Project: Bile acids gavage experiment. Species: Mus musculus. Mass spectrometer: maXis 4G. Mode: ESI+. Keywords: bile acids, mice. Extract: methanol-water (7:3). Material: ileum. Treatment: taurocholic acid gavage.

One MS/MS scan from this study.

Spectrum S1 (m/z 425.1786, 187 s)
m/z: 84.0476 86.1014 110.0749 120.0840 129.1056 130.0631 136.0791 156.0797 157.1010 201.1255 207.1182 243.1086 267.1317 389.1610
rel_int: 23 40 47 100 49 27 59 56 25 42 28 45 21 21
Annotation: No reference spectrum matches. No confident formula. Neutral losses: 2 H2O to 389.1610. By mass alone: 157.1010 C12H13+.
